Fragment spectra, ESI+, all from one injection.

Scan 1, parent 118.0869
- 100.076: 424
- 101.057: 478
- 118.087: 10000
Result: Best ion formula, uncertain: C5H12NO2+. This scan alone may not settle the call. Observed at 789 s.

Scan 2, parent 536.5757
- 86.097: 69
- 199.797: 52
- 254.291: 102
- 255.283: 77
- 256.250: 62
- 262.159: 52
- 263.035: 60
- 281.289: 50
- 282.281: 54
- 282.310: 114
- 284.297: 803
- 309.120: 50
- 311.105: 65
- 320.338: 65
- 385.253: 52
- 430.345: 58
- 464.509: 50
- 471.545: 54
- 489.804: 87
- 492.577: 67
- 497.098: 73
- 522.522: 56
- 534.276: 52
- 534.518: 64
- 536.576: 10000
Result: Best ion formula, uncertain: C36H74NO+. This scan alone may not settle the call. Observed at 799 s.
Assigned peaks: 86.097: C5H12N+ | 282.281: C18H36NO+ | 284.297: C18H38NO+ | 536.576: precursor

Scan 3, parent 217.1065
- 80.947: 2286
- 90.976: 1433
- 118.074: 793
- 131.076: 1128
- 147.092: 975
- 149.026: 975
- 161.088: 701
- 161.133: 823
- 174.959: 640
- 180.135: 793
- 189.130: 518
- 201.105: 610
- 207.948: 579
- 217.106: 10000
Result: Likely inorganic or metal-containing ion. This scan alone may not settle the call. Observed at 824 s.

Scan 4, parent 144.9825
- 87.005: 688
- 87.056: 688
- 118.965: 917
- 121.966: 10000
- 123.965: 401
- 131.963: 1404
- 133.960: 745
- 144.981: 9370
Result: Best ion formula, uncertain: C5H2N2NaS+. This scan alone may not settle the call. Some main peaks are unassigned, so the spectrum may be mixed. Observed at 820 s.

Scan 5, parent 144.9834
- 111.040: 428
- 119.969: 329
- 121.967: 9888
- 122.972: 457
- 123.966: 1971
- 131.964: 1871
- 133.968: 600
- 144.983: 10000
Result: Ion formula C5H2N2NaS+; adduct and structure open. This scan alone may not settle the call. Some main peaks are unassigned, so the spectrum may be mixed. Observed at 854 s.

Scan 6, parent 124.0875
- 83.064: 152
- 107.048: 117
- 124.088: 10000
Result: Ion formula C6H10N3+; adduct and structure open. This scan alone may not settle the call. Observed at 838 s.

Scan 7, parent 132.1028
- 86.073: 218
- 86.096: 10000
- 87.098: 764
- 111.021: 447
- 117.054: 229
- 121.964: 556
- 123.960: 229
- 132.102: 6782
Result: [M+H]+ of C6H13NO2; a weak lead is Leucine, CC(C)CC(N)C(=O)O or something close to it. Likely class: Carboxylic acids and derivatives. Observed at 812 s.
Assigned peaks: 86.096: C5H12N+ (loss of CH2O2) | 132.102: precursor
Candidates for C6H13NO2 [M+H]+, with the chance of each: Leucine, CC(C)CC(N)C(=O)O (64%) | Isoleucine, CCC(C)C(N)C(=O)O (6%) | not listed (30%)

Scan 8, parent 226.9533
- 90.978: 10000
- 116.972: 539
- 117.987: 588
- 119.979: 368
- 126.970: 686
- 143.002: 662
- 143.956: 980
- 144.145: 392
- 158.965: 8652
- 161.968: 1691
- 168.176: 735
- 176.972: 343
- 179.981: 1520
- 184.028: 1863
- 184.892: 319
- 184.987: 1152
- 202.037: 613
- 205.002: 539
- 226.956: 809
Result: Likely inorganic or metal-containing ion. Observed at 850 s.

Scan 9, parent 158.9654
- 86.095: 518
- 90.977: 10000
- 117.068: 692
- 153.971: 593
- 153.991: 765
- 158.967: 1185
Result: Probably not a sample metabolite as such: salt cluster ion, C2H2O4Na3+. This scan alone may not settle the call. Observed at 795 s.

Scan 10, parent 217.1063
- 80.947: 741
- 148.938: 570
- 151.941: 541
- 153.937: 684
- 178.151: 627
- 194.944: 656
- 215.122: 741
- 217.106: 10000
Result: Likely inorganic or metal-containing ion. This scan alone may not settle the call. Observed at 790 s.

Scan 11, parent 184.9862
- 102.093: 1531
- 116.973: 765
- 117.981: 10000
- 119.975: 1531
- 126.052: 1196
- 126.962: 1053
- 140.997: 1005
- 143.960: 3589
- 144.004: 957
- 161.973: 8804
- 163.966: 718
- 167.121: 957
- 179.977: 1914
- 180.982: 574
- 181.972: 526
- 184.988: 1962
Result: Likely inorganic or metal-containing ion. Observed at 815 s.

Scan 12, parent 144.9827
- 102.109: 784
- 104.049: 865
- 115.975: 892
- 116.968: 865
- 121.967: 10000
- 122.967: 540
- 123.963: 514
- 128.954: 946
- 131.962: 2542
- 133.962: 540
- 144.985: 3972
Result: Best ion formula, uncertain: C2H7ClO3P+. This scan alone may not settle the call. Some main peaks are unassigned, so the spectrum may be mixed. Observed at 785 s.

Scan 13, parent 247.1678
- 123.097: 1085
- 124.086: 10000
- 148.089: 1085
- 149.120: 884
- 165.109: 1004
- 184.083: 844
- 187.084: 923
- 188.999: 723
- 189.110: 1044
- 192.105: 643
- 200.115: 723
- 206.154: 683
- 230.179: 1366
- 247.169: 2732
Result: Best ion formula, uncertain: C16H23O2+. Observed at 793 s.

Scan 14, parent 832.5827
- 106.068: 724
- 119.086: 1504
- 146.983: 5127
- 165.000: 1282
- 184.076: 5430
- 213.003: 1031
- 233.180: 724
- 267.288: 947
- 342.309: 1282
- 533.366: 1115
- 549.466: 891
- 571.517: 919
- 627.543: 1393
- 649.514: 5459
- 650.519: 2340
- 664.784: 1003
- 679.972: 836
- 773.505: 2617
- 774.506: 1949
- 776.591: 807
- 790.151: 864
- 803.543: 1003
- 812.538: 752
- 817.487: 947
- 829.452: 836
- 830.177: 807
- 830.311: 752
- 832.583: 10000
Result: Likely formula C48H82NO8P ([M+H]+, ion C48H83NO8P+). Likely class: Glycerophospholipids. Observed at 824 s.
Assigned peaks: 119.086: C9H11+ | 146.983: C4H4O4P+ | 184.076: C12H10NO+ | 773.505: C45H74O8P+ (loss of C3H9N) | 774.506: C44H73NO8P+ (loss of C4H10) | 776.591: C46H83NO6P+ (loss of C2O2) | 832.583: precursor

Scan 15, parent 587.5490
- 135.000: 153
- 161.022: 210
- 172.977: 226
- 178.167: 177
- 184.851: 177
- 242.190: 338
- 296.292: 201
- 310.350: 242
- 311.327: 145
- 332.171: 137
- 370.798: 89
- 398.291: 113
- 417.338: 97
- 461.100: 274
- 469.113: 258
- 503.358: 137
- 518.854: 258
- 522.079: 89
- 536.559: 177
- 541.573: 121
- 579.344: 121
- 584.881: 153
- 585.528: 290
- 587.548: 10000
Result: Best ion formula, uncertain: C36H72N2NaO2+. This ion alone may not settle the call. Observed at 798 s.

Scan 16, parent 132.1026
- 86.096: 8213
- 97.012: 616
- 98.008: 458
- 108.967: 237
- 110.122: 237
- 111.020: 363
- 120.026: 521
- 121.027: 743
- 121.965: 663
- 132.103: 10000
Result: [M+H]+ of C6H13NO2; a weak lead is Leucine, CC(C)CC(N)C(=O)O or something close to it. Likely class: Carboxylic acids and derivatives. This scan alone may not settle the call. Observed at 841 s.
Assigned peaks: 86.096: C5H12N+ (loss of CH2O2) | 132.103: precursor
Candidates for C6H13NO2 [M+H]+, with the chance of each: Leucine, CC(C)CC(N)C(=O)O (64%) | Isoleucine, CCC(C)C(N)C(=O)O (5%) | not listed (31%)

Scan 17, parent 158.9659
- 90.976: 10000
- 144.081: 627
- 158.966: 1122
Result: Probably not a sample metabolite as such: salt cluster ion, C2H2O4Na3+. This scan alone may not settle the call. Observed at 828 s.

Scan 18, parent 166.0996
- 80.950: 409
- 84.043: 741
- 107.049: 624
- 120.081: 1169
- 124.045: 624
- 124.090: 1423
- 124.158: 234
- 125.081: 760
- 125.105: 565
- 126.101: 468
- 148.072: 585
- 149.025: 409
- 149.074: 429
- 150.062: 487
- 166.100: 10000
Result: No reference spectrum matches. No formula scored well. Losses from the precursor: NH3 to 149.074, C2H2O to 124.090. By mass alone: 120.081 C8H10N+. Possible markers: 120.081 (phenylalanine immonium). Observed at 789 s.

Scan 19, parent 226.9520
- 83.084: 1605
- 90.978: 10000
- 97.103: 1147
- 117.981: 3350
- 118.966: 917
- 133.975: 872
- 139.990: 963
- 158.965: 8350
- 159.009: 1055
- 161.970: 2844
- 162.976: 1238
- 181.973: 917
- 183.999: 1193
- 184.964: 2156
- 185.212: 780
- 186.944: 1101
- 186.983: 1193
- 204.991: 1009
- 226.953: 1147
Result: Likely inorganic or metal-containing ion. Observed at 818 s.

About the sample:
Instrument: maXis
Sample: method: reverse phase C18, ESI positive, maXis Impact HD; run type: blank
Dataset: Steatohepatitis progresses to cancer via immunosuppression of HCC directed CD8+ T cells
